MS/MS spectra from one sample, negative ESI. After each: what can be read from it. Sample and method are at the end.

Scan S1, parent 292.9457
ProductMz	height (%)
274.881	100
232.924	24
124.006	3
Reads as inorganic or metal-containing ion. A better scan would help confirm this. (p = 0.78) The spectrum may be mixed. RT 0.9 min. Energy setting: 30.

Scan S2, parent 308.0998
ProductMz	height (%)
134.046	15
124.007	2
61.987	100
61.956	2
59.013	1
Ion formula probably C12H14N5O5-. (p = 0.75) The spectrum may be mixed. RT 1.0 min. Energy setting: 30.
Peak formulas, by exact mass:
- 134.046: C5H4N5-

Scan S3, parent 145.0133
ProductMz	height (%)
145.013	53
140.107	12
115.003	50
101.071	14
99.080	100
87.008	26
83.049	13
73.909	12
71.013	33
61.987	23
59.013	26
Ion formula C5H5O5-; adduct and structure open. The spectrum may be mixed. RT 1.2 min. Energy setting: 30.

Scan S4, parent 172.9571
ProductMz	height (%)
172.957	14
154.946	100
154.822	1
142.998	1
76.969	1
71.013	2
Reads as inorganic or metal-containing ion. (p = 0.80). RT 1.2 min. Energy setting: 30.

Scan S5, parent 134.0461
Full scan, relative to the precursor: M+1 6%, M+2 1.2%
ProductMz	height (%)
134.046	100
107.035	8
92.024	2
Reads as inorganic or metal-containing ion. A better scan would help confirm this. (p = 0.78). RT 1.2 min. Energy setting: 30.

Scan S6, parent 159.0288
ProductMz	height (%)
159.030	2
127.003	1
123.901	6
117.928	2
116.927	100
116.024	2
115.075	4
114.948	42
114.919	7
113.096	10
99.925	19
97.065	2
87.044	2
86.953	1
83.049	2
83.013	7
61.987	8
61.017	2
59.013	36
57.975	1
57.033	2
Ion formula C6H7O5-; adduct and structure open. Some main peaks are unassigned, so the spectrum may be mixed. The spectrum may be mixed. RT 1.2 min. Energy setting: 30.

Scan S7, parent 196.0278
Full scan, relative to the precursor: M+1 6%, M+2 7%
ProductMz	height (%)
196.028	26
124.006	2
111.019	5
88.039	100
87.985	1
Ion formula probably C5H10NO5S-. (p = 0.52). RT 1.2 min. Energy setting: 30.
Chance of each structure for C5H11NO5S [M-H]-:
- Tauropine, CC(NCCS(=O)(=O)O)C(=O)O 47%
- other 53%
Peak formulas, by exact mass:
- 196.028: C5H10NO5S- (precursor)
- 88.039: C3H6NO2-

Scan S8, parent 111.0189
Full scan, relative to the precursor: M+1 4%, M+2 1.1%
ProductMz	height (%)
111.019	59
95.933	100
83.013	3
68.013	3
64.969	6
Reads as inorganic or metal-containing ion. (p = 0.80). RT 1.3 min. Energy setting: 30.

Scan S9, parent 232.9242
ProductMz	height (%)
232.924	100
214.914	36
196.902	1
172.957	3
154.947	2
Reads as inorganic or metal-containing ion. (p = 0.80). RT 1.3 min. Energy setting: 30.

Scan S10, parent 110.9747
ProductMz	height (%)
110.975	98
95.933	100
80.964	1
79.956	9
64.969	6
Reads as inorganic or metal-containing ion. (p = 0.80) The spectrum may be mixed. RT 1.3 min. Energy setting: 30.

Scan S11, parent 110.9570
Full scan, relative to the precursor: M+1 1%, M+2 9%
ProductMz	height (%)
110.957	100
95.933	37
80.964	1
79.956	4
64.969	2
Reads as inorganic or metal-containing ion. A better scan would help confirm this. (p = 0.78). RT 1.3 min. Energy setting: 30.

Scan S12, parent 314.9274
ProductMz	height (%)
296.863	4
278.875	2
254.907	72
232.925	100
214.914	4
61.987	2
Reads as inorganic or metal-containing ion. (p = 0.80). RT 1.5 min. Energy setting: 30.

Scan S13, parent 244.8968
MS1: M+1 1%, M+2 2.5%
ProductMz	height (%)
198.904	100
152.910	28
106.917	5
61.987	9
Reads as inorganic or metal-containing ion. (p = 0.80). RT 1.6 min. Energy setting: 30.

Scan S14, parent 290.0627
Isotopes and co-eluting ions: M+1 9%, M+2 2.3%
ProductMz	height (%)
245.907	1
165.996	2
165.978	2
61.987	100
Reads as inorganic or metal-containing ion. (p = 0.80). RT 1.6 min. Energy setting: 30.

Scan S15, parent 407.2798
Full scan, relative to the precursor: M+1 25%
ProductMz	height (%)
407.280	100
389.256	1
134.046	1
Ion formula probably C24H39O5-. A better scan would help confirm this. RT 1.8 min. Energy setting: 30.

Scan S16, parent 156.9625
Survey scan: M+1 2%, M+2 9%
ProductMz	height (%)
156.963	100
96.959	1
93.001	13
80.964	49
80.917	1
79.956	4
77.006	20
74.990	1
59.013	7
[M-H]- of C2H6O4S2; best candidate, uncertain: 1-hydroxy-2-sulfosulfanylethane, O=S(=O)(O)SCCO. (p = 0.68). RT 1.8 min. Energy setting: 30.
Chance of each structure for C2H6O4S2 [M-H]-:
- 1-hydroxy-2-sulfosulfanylethane, O=S(=O)(O)SCCO 68%
- sulfosulfanyloxyethane, CCOSS(=O)(=O)O 6%
- other 26%
Peak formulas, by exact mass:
- 156.963: C2H5O4S2- (precursor)
- 93.001: C2H5O2S-
- 80.964: HO3S-
- 77.006: C2H5OS-
- 59.013: C2H3O2-

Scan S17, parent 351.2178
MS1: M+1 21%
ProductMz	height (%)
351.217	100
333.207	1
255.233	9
Ion formula probably C20H31O5-. RT 2.0 min. Energy setting: 30.

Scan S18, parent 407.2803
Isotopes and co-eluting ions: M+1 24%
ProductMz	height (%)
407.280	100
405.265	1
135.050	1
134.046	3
Ion formula probably C24H39O5-. RT 2.1 min. Energy setting: 30.

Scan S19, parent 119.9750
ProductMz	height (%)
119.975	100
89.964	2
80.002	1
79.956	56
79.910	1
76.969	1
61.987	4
Ion C2H2NO3S-, likely [M-H]- of C2H3NO3S; structure open. (p = 0.84). RT 2.2 min. Energy setting: 30.
Chance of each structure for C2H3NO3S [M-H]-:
- cyanomethanesulfonic acid, N#CCS(=O)(=O)O 11%
- oxirene-2-sulfonamide, NS(=O)(=O)C1=CO1 4%
- other 85%

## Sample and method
Organism or sample type: Mus musculus
Acquired on: Thermo Q Exactive HF-X Orbitrap
This injection: method: HILIC negative mode; extract: acetonitrile/methanol/water 4/4/2; treatment: fasting 18 h; genotype: hepatic Pptc7 knockout; material: Liver; chromatography: HILIC; Merck ZIC-HILIC (2.1x100 mm, 3.5 μm)
Data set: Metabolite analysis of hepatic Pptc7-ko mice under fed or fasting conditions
